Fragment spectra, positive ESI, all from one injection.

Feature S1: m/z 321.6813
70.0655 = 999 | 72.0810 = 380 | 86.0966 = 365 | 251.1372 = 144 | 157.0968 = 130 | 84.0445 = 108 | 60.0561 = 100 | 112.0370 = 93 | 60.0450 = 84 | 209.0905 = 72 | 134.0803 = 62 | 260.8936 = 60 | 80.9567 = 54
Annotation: Fragments with one fitting formula: 86.0966 C5H12N+, 84.0445 C4H6NO+, 72.0810 C4H10N+, 70.0655 C4H8N+, 60.0450 C2H6NO+. Often a marker: 86.0966 (leucine or isoleucine immonium), 70.0655 (proline immonium); isomers are possible. No confident formula. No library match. Observed at 42 s.

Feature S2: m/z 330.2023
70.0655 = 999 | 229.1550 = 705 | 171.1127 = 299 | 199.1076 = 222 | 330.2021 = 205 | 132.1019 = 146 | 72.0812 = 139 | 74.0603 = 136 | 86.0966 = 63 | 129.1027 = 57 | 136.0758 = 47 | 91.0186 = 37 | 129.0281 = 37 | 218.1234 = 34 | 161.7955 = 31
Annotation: Ion C15H28N3O5+, likely [M+H]+ of C15H27N3O5; structure open. Observed at 112 s.
Peaks: m/z 330.2021 precursor; m/z 229.1550 C11H21N2O3+; m/z 199.1076 C9H15N2O3+; m/z 171.1127 C8H15N2O2+; m/z 136.0758 C8H10NO+; m/z 132.1019 C6H14NO2+; m/z 129.1027 C6H13N2O+; m/z 86.0966 C5H12N+; m/z 74.0603 C3H8NO+; m/z 72.0812 C4H10N+; m/z 70.0655 C4H8N+
Chance of each structure for C15H27N3O5 [M+H]+: Thr-Pro-Ile, CCC(C)C(NC(=O)C1CCCN1C(=O)C(N)C(C)O)C(=O)O 0.27; Thr-Pro-Leu, CC(C)CC(NC(=O)C1CCCN1C(=O)C(N)C(C)O)C(=O)O 0.15; other 0.58

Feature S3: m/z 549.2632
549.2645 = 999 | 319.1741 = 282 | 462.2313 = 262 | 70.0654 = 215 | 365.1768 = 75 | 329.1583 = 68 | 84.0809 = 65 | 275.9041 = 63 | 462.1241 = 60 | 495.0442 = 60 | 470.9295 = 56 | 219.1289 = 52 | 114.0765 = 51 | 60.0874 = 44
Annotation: Best ion formula, uncertain: C23H38N6NaO8+. This ion alone may not settle the call. Observed at 123 s.
Peaks: m/z 549.2645 precursor; m/z 462.2313 C20H33N5NaO6+ (loss of C3H5NO2); m/z 365.1768 C10H26N6NaO7+; m/z 84.0809 C5H10N+; m/z 70.0654 C4H8N+

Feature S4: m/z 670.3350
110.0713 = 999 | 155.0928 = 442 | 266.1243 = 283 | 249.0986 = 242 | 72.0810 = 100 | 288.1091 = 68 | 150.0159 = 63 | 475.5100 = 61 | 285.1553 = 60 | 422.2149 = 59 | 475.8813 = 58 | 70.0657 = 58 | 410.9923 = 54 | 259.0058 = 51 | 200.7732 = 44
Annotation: Ion C28H48N9O8S+, likely [M+H]+ of C28H47N9O8S; structure open. Observed at 128 s.
Peaks: m/z 249.0986 C11H13N4O3+; m/z 155.0928 C6H11N4O+; m/z 110.0713 C5H8N3+; m/z 72.0810 C4H10N+; m/z 70.0657 C4H8N+

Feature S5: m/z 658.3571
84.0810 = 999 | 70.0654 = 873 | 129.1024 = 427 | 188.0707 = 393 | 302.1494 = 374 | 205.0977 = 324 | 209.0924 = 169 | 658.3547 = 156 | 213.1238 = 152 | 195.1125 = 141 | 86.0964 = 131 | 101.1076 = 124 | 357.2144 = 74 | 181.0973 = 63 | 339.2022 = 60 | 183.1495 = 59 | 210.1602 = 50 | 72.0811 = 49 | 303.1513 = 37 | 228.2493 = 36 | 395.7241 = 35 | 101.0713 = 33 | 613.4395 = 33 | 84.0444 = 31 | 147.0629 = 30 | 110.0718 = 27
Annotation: Best ion formula, uncertain: C32H48N7O8+. Observed at 155 s.
Peaks: m/z 658.3547 precursor; m/z 357.2144 C16H29N4O5+; m/z 302.1494 C16H20N3O3+; m/z 213.1238 C10H17N2O3+; m/z 210.1602 C11H20N3O+; m/z 209.0924 C10H13N2O3+; m/z 205.0977 C11H13N2O2+; m/z 195.1125 C10H15N2O2+; m/z 188.0707 C11H10NO2+; m/z 183.1495 C10H19N2O+; m/z 181.0973 C9H13N2O2+; m/z 129.1024 C6H13N2O+; m/z 101.1076 C5H13N2+; m/z 86.0964 C5H12N+; m/z 84.0810 C5H10N+; m/z 72.0811 C4H10N+; m/z 70.0654 C4H8N+

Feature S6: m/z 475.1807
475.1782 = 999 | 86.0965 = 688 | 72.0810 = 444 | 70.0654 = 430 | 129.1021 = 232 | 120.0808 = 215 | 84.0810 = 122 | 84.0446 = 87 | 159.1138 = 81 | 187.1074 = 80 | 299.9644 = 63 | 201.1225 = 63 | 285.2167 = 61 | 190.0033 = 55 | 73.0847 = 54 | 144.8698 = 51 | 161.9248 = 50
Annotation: Fragments with one fitting formula: 129.1021 C6H13N2O+, 120.0808 C8H10N+, 86.0965 C5H12N+, 84.0810 C5H10N+, 84.0446 C4H6NO+, 72.0810 C4H10N+, 70.0654 C4H8N+. Often a marker: 120.0808 (phenylalanine immonium), 86.0965 (leucine or isoleucine immonium), 84.0810 (lysine or pipecolate immonium); isomers are possible. No confident formula. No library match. Observed at 158 s.

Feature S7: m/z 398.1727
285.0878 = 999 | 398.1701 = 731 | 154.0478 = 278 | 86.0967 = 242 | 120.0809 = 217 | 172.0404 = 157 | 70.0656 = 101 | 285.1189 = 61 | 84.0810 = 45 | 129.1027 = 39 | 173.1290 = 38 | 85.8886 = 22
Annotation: Ion C16H29N3NaO5S+, likely [M+Na]+ of C16H29N3O5S; structure open. This ion alone may not settle the call. Observed at 183 s.
Peaks: m/z 398.1701 precursor; m/z 285.0878 C10H18N2NaO4S+; m/z 154.0478 C5H9NNaO3+; m/z 120.0809 C8H10N+; m/z 86.0967 C5H12N+; m/z 84.0810 C5H10N+; m/z 70.0656 C4H8N+

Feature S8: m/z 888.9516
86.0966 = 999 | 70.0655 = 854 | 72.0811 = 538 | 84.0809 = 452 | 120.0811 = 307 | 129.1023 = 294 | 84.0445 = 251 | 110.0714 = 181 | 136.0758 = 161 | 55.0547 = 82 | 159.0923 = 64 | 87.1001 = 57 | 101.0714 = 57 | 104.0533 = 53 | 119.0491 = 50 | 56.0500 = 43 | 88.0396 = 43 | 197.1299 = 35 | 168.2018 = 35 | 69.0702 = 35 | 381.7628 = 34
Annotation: Fragments with one fitting formula: 159.0923 C10H11N2+, 136.0758 C8H10NO+, 129.1023 C6H13N2O+, 120.0811 C8H10N+, 110.0714 C5H8N3+, 101.0714 C4H9N2O+, 86.0966 C5H12N+, 84.0809 C5H10N+, 84.0445 C4H6NO+, 72.0811 C4H10N+, 70.0655 C4H8N+, 55.0547 C4H7+. Often a marker: 136.0758 (tyrosine immonium), 120.0811 (phenylalanine immonium), 110.0714 (histidine immonium); isomers are possible. No confident formula. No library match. Observed at 282 s.

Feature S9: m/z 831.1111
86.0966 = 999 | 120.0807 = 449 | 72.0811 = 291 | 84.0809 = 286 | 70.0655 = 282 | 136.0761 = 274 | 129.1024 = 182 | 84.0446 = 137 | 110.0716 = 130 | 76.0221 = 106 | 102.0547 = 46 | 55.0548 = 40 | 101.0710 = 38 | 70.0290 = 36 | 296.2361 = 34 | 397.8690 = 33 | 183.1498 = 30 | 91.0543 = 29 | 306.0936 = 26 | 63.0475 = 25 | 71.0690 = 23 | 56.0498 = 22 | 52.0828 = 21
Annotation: Fragments with one fitting formula: 136.0761 C8H10NO+, 129.1024 C6H13N2O+, 120.0807 C8H10N+, 110.0716 C5H8N3+, 86.0966 C5H12N+, 84.0809 C5H10N+, 84.0446 C4H6NO+, 72.0811 C4H10N+, 70.0655 C4H8N+. Often a marker: 136.0761 (tyrosine immonium), 120.0807 (phenylalanine immonium), 86.0966 (leucine or isoleucine immonium); isomers are possible. No confident formula. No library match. Observed at 305 s.

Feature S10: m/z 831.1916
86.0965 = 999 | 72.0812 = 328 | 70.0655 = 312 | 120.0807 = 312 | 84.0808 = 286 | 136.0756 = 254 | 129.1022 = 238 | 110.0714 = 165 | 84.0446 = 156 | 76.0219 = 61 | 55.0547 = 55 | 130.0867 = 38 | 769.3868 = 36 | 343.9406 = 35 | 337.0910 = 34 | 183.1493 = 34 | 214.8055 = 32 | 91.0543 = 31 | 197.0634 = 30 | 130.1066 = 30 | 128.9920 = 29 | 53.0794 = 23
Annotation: Fragments with one fitting formula: 136.0756 C8H10NO+, 129.1022 C6H13N2O+, 120.0807 C8H10N+, 110.0714 C5H8N3+, 86.0965 C5H12N+, 84.0808 C5H10N+, 84.0446 C4H6NO+, 72.0812 C4H10N+, 70.0655 C4H8N+, 55.0547 C4H7+. Often a marker: 136.0756 (tyrosine immonium), 120.0807 (phenylalanine immonium), 110.0714 (histidine immonium); isomers are possible. No confident formula. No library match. Observed at 306 s.

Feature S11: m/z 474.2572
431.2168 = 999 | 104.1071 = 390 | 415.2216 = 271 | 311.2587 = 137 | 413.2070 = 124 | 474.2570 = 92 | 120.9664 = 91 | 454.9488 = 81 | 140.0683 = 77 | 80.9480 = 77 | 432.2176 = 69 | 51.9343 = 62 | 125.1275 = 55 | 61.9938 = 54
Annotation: A weak lead: LPE 16:1, C21H42NO7P, [M+Na]+. Observed at 346 s.
Peaks: m/z 474.2570 precursor; m/z 431.2168 C19H37NaO7P+ (loss of C2H5N); m/z 415.2216 C19H37NaO6P+ (loss of C2H5NO); m/z 413.2070 C19H35NaO6P+ (loss of C2H7NO); m/z 311.2587 C19H35O3+; m/z 140.0683 C5H11NNaO2+; m/z 104.1071 C5H14NO+
